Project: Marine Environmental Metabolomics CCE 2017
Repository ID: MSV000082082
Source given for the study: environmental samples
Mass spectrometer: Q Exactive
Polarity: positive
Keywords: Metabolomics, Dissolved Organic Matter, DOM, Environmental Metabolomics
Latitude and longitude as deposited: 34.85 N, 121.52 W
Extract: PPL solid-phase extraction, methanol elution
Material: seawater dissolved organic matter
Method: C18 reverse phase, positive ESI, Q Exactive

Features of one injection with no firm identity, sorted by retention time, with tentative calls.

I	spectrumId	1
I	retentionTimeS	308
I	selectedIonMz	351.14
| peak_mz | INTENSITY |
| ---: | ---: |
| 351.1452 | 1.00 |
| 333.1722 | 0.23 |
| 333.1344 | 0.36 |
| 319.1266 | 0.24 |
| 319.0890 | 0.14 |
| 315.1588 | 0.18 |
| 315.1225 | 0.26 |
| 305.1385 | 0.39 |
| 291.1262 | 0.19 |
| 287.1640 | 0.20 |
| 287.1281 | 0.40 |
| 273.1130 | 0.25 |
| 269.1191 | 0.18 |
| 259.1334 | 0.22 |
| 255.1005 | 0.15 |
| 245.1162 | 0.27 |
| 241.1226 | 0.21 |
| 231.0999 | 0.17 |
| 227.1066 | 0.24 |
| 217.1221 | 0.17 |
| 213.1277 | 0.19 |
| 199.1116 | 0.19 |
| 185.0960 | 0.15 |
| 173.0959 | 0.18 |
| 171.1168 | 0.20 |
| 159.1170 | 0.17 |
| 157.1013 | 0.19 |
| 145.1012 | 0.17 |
Reads as calcium adduct ion (CaC18H28O2Cl+).

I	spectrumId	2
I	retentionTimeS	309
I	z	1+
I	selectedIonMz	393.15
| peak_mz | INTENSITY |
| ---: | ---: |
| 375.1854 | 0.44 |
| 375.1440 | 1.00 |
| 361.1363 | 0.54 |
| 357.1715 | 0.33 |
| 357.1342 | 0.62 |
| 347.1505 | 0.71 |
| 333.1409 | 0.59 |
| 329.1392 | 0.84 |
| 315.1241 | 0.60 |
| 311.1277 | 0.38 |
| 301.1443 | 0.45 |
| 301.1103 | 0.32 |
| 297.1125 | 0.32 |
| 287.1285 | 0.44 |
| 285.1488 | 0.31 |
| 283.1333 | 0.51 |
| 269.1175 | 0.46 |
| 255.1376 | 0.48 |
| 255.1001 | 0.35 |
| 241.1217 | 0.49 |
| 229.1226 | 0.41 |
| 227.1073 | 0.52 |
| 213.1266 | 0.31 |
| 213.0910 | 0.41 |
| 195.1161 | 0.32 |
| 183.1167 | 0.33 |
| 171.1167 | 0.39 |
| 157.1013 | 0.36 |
Reads as calcium adduct ion (CaC15H31NO6S+).

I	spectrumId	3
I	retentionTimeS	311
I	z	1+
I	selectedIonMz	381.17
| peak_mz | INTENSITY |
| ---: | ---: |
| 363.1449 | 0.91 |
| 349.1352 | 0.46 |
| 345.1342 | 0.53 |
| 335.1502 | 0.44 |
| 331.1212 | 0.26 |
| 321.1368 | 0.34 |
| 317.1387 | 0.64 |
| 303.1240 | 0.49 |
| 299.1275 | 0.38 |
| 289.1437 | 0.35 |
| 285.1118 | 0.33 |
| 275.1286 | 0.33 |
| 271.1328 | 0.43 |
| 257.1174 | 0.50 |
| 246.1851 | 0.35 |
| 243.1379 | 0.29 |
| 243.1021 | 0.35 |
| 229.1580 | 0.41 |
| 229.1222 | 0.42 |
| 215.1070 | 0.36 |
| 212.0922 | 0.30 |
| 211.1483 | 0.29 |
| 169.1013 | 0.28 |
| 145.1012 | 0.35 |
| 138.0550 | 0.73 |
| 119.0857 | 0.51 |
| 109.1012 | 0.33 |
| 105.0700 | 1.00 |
Reads as calcium adduct ion (CaC17H29N2O5+).

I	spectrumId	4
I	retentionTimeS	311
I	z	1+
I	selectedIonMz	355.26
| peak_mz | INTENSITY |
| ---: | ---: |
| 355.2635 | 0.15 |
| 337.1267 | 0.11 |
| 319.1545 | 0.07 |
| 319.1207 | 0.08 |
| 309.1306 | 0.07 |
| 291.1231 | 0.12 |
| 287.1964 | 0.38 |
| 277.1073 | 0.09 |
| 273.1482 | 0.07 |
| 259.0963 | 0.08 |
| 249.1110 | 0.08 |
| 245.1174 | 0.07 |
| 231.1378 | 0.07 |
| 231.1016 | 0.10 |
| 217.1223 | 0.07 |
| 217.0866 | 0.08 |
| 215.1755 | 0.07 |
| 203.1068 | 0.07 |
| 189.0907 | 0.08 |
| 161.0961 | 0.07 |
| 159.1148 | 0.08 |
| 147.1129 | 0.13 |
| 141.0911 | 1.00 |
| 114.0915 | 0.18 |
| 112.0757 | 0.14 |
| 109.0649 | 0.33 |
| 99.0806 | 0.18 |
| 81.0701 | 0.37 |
By mass alone: 141.0911 C8H13O2+, 114.0915 C6H12NO+, 109.0649 C7H9O+, 99.0806 C6H11O+, 81.0701 C6H9+. No confident formula. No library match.

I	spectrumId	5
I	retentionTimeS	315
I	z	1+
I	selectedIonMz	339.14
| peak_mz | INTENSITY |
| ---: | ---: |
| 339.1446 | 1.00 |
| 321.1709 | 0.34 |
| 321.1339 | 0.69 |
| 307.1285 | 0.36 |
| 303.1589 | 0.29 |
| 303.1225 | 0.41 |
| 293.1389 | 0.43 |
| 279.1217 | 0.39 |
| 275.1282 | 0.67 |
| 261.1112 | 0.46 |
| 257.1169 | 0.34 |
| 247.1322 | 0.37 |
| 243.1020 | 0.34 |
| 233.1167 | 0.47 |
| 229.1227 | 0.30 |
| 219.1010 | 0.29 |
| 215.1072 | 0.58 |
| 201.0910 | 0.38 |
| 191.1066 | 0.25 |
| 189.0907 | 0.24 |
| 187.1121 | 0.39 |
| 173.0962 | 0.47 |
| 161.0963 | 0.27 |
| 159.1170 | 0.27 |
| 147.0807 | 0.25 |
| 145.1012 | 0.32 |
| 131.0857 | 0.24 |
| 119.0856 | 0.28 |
Reads as calcium adduct ion (CaC17H28O2Cl+).

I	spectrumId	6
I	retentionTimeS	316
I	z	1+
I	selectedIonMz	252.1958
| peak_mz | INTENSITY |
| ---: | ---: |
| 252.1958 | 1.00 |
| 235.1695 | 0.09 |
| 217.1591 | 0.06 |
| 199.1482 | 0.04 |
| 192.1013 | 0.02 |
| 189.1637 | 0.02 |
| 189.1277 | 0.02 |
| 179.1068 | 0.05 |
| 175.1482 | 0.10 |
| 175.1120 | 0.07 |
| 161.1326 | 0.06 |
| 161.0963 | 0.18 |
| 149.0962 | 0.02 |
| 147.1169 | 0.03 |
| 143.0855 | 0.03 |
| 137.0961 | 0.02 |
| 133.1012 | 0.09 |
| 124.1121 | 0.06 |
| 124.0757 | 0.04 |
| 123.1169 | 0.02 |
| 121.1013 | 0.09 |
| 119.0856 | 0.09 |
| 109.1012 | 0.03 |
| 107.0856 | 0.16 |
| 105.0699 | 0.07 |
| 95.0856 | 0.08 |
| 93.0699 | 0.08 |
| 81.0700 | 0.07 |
By mass alone: 133.1012 C10H13+, 121.1013 C9H13+, 119.0856 C9H11+, 107.0856 C8H11+, 95.0856 C7H11+. No confident formula. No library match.

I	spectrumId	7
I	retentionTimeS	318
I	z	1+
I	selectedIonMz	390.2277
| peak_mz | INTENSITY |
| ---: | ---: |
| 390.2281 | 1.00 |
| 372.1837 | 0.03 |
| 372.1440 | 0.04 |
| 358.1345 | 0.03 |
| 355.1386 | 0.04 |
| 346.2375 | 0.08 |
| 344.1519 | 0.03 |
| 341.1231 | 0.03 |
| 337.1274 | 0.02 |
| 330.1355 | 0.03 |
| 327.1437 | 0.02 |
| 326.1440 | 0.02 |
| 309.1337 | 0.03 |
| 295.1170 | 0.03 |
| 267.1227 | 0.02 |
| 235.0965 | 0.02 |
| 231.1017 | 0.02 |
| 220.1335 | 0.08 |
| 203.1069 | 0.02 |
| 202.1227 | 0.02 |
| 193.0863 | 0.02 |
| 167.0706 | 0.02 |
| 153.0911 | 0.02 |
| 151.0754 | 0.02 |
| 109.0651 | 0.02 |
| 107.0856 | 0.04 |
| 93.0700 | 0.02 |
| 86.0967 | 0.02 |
By mass alone: 109.0651 C7H9O+, 107.0856 C8H11+, 93.0700 C7H9+, 86.0967 C5H12N+. No confident formula. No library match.

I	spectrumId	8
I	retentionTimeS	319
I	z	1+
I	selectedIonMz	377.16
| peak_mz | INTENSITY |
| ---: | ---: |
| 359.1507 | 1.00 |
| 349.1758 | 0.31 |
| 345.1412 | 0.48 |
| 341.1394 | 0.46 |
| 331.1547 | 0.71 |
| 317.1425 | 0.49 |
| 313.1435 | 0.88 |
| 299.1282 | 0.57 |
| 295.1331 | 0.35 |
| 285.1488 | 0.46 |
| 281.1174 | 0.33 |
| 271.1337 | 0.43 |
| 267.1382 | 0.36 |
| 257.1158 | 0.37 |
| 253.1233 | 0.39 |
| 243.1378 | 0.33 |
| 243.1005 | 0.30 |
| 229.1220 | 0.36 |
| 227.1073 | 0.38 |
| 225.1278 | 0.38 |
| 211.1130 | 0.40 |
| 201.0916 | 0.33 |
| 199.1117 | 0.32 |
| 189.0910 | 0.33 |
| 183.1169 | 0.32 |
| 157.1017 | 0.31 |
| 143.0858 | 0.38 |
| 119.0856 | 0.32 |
By mass alone: 143.0858 C11H11+, 119.0856 C9H11+. No confident formula. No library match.

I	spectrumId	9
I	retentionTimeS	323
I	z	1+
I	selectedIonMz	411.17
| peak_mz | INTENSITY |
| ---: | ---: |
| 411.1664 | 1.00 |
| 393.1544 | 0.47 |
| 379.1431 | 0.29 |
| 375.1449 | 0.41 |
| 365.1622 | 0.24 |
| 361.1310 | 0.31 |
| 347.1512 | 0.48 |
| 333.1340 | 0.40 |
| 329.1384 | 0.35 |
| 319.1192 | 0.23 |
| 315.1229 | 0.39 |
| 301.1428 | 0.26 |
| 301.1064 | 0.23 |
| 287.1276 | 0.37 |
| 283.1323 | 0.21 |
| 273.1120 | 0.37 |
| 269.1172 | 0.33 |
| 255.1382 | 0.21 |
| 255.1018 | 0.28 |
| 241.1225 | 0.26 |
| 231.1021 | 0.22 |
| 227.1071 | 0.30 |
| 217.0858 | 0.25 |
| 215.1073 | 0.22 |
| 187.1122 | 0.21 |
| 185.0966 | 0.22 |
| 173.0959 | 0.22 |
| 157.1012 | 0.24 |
Reads as calcium adduct ion (CaC16H34NO6Cl+).

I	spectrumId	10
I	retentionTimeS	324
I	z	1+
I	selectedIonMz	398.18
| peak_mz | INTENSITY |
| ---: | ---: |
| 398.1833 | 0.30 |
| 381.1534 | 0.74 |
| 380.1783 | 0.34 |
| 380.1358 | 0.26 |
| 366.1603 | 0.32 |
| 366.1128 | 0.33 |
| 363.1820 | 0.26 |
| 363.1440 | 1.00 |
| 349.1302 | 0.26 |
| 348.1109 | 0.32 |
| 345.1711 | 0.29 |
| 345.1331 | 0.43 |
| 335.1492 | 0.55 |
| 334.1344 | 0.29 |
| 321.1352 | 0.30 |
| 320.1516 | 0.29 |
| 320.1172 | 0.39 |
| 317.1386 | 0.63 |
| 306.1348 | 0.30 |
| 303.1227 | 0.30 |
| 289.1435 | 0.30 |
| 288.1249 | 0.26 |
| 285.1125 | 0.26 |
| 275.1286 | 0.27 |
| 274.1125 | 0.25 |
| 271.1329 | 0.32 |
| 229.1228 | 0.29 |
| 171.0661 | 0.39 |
No confident formula. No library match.

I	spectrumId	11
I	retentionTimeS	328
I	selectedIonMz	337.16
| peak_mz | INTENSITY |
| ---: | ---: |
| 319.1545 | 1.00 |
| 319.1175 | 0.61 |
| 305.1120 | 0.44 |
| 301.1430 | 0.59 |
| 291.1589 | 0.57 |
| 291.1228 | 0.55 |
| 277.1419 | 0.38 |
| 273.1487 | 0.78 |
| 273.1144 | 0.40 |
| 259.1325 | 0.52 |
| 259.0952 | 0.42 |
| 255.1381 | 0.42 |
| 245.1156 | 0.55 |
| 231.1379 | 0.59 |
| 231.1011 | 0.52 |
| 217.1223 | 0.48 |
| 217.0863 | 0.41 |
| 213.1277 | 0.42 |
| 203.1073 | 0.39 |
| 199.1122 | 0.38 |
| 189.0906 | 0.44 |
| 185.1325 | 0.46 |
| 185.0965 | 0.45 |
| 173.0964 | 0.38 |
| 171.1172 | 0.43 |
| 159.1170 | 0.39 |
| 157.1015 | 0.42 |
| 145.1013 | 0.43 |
Reads as calcium adduct ion (CaC13H31NO4S+).

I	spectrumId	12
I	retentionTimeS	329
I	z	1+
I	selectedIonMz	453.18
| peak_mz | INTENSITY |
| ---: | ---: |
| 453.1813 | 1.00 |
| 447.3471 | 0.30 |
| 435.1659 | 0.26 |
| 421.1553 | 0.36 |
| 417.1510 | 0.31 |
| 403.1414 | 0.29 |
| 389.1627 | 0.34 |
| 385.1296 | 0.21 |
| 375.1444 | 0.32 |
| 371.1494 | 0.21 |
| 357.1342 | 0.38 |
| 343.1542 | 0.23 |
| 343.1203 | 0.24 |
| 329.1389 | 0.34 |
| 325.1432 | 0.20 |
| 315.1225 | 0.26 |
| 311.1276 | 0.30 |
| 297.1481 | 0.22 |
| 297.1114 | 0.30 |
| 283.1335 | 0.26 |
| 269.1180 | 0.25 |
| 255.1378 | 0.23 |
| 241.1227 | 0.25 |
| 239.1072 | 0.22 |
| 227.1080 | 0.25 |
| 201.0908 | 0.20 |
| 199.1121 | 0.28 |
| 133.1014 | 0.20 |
Reads as calcium adduct ion (CaC18H36NO7Cl+).

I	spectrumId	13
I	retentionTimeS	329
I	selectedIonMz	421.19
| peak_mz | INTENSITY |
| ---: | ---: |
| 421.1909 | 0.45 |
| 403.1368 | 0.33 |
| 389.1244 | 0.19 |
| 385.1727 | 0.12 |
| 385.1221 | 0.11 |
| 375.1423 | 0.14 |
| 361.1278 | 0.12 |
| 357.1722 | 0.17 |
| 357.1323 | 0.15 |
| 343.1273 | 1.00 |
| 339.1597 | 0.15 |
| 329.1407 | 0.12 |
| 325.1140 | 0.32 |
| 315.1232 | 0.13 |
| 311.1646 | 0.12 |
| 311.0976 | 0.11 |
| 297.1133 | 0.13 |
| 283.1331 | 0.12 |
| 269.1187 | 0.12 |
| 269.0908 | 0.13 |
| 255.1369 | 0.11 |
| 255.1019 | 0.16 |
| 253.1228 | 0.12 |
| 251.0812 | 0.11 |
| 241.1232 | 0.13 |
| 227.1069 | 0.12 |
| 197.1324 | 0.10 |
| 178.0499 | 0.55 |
No confident formula. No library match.

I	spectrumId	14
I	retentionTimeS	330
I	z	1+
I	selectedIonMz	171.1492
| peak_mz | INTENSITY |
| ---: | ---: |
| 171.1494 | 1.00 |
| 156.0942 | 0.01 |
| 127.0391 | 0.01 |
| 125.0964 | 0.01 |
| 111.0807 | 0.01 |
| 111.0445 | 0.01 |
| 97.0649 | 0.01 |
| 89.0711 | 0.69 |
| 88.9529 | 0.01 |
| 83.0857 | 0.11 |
By mass alone: 89.0711 C3H9N2O+, 83.0857 C6H11+. No confident formula. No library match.

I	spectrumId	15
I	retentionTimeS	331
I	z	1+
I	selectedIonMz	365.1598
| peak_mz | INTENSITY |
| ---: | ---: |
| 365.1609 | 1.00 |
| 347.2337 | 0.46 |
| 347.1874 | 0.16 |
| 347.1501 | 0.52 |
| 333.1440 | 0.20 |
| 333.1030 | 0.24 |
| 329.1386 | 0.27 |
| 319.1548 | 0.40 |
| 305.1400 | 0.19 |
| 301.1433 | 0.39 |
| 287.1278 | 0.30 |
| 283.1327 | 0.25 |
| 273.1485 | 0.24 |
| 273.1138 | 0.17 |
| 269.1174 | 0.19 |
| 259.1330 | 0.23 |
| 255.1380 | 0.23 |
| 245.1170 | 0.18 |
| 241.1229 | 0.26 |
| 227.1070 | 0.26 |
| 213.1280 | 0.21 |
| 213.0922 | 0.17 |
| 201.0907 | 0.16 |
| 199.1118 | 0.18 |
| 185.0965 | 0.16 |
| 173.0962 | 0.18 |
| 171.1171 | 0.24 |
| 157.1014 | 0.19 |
By mass alone: 171.1171 C13H15+. No confident formula. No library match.

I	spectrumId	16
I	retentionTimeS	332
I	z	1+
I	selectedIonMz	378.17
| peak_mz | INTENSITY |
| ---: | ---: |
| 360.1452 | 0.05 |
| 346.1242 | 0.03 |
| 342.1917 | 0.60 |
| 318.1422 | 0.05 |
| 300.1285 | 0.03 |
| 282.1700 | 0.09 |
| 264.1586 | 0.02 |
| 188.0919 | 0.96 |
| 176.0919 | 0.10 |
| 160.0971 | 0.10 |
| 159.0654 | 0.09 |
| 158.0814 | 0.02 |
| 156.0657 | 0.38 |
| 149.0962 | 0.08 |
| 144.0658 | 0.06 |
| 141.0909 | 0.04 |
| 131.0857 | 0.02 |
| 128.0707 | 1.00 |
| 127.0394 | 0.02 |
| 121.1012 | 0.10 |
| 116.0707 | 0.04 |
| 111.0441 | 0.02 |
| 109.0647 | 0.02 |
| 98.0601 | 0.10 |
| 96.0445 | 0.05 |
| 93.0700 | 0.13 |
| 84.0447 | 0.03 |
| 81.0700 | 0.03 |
By mass alone: 156.0657 C7H10NO3+, 128.0707 C6H10NO2+, 121.1012 C9H13+, 98.0601 C5H8NO+, 93.0700 C7H9+. No confident formula. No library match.

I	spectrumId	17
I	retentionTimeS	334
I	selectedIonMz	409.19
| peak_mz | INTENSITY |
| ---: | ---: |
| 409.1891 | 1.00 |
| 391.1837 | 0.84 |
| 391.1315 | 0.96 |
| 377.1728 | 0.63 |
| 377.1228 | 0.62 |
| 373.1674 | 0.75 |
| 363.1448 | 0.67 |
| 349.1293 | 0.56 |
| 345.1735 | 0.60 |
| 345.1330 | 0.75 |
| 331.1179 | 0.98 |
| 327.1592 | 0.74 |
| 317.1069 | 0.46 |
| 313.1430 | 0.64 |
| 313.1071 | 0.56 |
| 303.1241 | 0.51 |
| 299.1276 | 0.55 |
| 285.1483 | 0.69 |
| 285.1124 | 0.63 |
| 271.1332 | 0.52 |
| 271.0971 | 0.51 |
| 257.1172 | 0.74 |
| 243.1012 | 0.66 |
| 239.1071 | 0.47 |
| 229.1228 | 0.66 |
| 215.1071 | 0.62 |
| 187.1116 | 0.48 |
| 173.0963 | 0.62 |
Reads as calcium adduct ion (CaC17H36NO5Cl+).

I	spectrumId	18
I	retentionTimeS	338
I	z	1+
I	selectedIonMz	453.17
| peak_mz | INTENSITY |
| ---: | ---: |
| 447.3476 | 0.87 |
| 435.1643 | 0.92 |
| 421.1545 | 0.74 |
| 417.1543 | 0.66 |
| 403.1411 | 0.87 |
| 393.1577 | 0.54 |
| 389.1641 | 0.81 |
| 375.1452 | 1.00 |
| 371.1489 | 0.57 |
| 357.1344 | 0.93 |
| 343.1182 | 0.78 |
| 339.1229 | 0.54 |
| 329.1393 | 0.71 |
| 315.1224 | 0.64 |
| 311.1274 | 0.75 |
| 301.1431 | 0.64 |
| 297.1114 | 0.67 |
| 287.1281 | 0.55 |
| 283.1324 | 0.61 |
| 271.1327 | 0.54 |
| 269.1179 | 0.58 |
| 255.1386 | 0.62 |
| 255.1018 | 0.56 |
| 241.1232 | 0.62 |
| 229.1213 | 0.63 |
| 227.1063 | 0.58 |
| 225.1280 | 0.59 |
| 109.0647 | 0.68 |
Likely metal adduct ion.

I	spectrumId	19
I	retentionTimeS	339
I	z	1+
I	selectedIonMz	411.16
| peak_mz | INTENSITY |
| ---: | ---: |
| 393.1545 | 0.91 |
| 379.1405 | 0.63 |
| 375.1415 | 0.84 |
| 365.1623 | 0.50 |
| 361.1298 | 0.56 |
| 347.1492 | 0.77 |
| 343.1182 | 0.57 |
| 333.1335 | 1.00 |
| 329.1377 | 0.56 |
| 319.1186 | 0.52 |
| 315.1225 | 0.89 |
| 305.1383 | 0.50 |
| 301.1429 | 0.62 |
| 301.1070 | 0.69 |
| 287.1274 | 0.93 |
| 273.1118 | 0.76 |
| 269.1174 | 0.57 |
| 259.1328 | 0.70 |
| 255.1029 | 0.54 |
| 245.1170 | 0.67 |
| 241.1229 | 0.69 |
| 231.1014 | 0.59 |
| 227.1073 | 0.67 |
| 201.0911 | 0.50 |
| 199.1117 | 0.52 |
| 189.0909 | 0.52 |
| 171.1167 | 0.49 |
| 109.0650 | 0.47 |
Reads as calcium adduct ion (CaC15H33NO7S+).
